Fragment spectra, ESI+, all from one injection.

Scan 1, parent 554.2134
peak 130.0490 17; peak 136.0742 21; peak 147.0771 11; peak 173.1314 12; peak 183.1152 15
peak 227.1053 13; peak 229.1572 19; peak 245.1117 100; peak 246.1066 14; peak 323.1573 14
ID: Small ions: 173.1314 C13H17+, 130.0490 C5H8NO3+. Retention time: 7.1 min.

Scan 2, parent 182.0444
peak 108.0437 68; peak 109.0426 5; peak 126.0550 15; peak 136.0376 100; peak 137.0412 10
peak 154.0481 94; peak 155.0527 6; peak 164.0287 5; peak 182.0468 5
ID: Tentative composition C8H8NO4+. The call may need more than this one scan. Retention time: 7.2 min.

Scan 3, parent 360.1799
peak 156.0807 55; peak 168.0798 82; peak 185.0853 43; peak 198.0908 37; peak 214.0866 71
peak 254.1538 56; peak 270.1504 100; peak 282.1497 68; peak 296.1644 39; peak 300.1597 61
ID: Ion C20H26NO5+, likely [M+H]+ of C20H25NO5; structure open. Retention time: 7.4 min.

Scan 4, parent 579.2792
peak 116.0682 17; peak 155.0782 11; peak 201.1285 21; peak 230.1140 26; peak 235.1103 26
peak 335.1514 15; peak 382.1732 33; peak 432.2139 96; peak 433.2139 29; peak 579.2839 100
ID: Not annotated. Retention time: 7.4 min.

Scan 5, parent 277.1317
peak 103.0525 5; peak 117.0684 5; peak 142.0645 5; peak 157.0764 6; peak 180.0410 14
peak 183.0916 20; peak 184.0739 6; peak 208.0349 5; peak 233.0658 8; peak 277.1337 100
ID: Small ions: 142.0645 C10H8N+. Retention time: 7.5 min.

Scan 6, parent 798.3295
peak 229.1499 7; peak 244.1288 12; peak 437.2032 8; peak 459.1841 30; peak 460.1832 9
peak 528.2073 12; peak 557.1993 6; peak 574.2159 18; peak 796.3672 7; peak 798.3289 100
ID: Ion C35H49N7NaO13+, likely [M+Na]+ of C35H49N7O13; structure open. This ion alone may not settle the call. Retention time: 7.7 min.

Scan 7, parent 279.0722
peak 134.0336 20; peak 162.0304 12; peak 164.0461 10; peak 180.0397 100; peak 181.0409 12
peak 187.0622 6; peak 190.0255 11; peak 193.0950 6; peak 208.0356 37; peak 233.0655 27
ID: Ion C11H11N4O5+, likely [M+H]+ of C11H10N4O5; structure open. Retention time: 7.7 min.
Candidates for C11H10N4O5 [M+H]+, with the chance of each: CC(NC(=O)c1ccc2[nH]c(=O)c(=O)[nH]c2n1)C(=O)O (in silico) 0.15; not listed 0.85
Peaks: 233.0655: C10H9N4O3+; 180.0397: C7H6N3O3+; 164.0461: C9H8O3+•; 162.0304: C9H6O3+•; 134.0336: C6H4N3O+

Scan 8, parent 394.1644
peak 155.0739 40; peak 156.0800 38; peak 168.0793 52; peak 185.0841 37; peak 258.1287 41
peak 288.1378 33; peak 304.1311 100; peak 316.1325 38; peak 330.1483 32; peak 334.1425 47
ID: Tentative composition C23H24NO5+. Retention time: 7.9 min.
Peaks: 334.1425: C21H20NO3+; 330.1483: C22H20NO2+; 316.1325: C21H18NO2+; 304.1311: C20H18NO2+; 288.1378: C20H18NO+; 168.0793: C12H10N+; 156.0800: C11H10N+

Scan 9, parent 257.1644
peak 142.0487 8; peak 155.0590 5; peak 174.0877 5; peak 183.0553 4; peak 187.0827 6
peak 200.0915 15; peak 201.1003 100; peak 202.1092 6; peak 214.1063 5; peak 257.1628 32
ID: Ion C16H21N2O+, likely [M+H]+ of C16H20N2O; structure open. Retention time: 8.1 min.
Peaks: 257.1628: C16H21N2O+ precursor; 201.1003: C12H13N2O+; 155.0590: C10H7N2+

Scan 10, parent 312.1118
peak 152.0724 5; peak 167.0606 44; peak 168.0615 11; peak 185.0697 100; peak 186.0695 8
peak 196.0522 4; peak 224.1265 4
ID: Ion C20H14N3O+, likely [M+H]+ of C20H13N3O; structure open. This scan alone may not settle the call. Retention time: 8.2 min.
Candidates for C20H13N3O [M+H]+, with the chance of each: (1H-Indol-3-yl)(9H-pyrido[3,4-b]indol-1-yl)methanone, O=C(c1c[nH]c2ccccc12)c1nccc2c1[nH]c1ccccc12 0.40; Marinoquinoline F, O=C(c1c[nH]c2ccccc12)c1nc2ccccc2c2cc[nH]c12 0.10; not listed 0.50
Peaks: 185.0697: C11H9N2O+; 167.0606: C11H7N2+

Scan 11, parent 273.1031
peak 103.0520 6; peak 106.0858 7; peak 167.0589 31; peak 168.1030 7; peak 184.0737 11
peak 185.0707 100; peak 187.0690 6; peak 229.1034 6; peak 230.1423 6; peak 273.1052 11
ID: Small ions: 106.0858 C4H12NO2+. Formula candidates: C18H13N2O+ 0.13. Retention time: 8.4 min.

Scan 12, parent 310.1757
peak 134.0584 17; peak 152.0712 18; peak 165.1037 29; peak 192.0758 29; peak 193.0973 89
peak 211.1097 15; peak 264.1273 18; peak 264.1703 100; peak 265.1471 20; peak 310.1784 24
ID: Ion C15H24N3O4+, likely [M+H]+ of C15H23N3O4; structure open. Retention time: 8.4 min.

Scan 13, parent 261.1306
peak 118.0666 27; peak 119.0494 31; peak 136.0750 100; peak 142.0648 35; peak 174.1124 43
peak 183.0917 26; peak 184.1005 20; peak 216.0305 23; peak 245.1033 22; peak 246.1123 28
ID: Small ions: 136.0750 C8H10NO+. Retention time: 8.6 min.

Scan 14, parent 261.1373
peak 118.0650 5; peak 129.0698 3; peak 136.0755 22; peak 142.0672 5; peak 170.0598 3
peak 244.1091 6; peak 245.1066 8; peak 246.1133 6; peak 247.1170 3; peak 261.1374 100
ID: Precursor loses NH3 to 244.1091. Formula candidates: C10H21N4O2S+ 0.74. If right, neutral C10H20N4O2S, [M+H]+. Assuming C10H21N4O2S+: fragment formulas: 245.1066 C9H17N4O2S+, 142.0672 C7H12NS+, 136.0755 C8H10NO+, 118.0650 C8H8N+. Retention time: 8.7 min.

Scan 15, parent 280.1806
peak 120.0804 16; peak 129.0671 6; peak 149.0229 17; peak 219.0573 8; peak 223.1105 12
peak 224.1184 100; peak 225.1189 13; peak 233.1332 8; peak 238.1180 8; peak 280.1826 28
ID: Precursor loses C4H8 to 224.1184. Small ions: 120.0804 C8H10N+. Retention time: 8.8 min.

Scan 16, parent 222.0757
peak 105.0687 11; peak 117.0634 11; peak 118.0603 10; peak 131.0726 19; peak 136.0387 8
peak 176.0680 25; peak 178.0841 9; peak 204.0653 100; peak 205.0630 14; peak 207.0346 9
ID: Ion C11H12NO4+, likely [M+H]+ of C11H11NO4; structure open. Retention time: 8.9 min.
Peaks: 204.0653: C11H10NO3+; 136.0387: C7H6NO2+; 131.0726: C9H9N+•; 105.0687: C8H9+

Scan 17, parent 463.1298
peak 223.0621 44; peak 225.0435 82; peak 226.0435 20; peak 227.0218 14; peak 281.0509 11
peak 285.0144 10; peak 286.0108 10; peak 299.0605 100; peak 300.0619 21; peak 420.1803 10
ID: No confident match or formula. Retention time: 9.1 min.

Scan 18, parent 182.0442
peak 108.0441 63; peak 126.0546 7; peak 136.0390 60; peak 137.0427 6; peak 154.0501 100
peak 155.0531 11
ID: Tentative composition C8H8NO4+. The call may need more than this one scan. Retention time: 9.3 min.
Peaks: 154.0501: C7H8NO3+; 136.0390: C7H6NO2+; 126.0546: C6H8NO2+; 108.0441: C6H6NO+

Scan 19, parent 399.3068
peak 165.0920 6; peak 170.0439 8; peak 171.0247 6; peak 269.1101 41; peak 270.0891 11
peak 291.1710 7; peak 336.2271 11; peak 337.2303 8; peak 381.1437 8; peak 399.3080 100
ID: Tentative composition C21H44NaO5+. This ion alone may not settle the call. Retention time: 9.5 min.

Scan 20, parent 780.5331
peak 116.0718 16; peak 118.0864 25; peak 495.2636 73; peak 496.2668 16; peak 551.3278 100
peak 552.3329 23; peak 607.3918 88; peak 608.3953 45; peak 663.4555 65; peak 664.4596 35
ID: Small ions: 118.0864 C5H12NO2+. Retention time: 9.8 min.

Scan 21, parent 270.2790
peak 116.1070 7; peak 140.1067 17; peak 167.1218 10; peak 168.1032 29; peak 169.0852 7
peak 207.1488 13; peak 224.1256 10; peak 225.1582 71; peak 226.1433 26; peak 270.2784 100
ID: Tentative composition C17H36NO+. Much of the strong signal is not assigned to this ion. Retention time: 10.2 min.

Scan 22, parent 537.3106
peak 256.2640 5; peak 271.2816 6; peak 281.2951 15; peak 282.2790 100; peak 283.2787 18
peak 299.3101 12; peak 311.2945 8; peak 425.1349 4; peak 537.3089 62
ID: Tentative composition C31H47NaO4P+. This ion alone may not settle the call. Much of the strong signal is not assigned to this ion. Retention time: 10.2 min.

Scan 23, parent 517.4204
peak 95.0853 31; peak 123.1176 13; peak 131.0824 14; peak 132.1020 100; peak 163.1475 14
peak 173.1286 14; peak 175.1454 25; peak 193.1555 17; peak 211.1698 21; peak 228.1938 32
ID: Small ions: 163.1475 C12H19+, 132.1020 C6H14NO2+, 95.0853 C7H11+. Formula candidates: C28H57N2O6+ 0.15. Retention time: 10.3 min.

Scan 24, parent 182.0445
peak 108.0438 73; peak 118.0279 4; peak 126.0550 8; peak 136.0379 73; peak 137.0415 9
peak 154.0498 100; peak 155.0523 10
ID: Tentative composition C8H8NO4+. The call may need more than this one scan. Retention time: 10.4 min.
Peaks: 154.0498: C7H8NO3+; 136.0379: C7H6NO2+; 126.0550: C6H8NO2+; 118.0279: C7H4NO+; 108.0438: C6H6NO+

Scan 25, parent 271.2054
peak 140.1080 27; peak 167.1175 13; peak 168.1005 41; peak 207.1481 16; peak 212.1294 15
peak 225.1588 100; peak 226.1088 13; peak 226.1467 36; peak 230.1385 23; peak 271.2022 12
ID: Precursor loses C2H7N to 226.1467. Retention time: 10.7 min.

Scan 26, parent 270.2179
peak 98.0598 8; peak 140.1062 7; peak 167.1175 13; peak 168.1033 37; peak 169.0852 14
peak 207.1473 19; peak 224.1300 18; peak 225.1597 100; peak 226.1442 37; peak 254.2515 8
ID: Precursor loses C2H7N to 225.1597. Small ions: 167.1175 C9H15N2O+, 140.1062 C8H14NO+, 98.0598 C5H8NO+. Retention time: 11.3 min.

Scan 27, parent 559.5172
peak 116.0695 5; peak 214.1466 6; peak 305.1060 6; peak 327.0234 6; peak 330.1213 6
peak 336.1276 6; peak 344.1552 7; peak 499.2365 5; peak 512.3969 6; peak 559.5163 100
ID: Tentative composition C34H68N2NaO2+. This ion alone may not settle the call. Retention time: 11.5 min.

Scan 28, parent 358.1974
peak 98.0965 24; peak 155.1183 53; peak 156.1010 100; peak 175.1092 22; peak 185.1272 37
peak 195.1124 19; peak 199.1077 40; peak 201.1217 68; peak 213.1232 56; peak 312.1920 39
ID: Precursor loses CH2O2 to 312.1920, C8H13NO5 to 155.1183. Small ions: 156.1010 C8H14NO2+, 98.0965 C6H12N+. Formula candidates: C16H28N3O6+ 0.29. Retention time: 13.1 min.

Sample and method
Organism: Cutibacterium acnes
MS platform: maXis
Sample: extract: methanol-water (4:1); material: culture supernatant; medium: BHI broth, anaerobic; strain: KPA171202; time: day 8; treatment: monoculture
Dataset: C.acnes and S.aureus BHI coculture
Tags: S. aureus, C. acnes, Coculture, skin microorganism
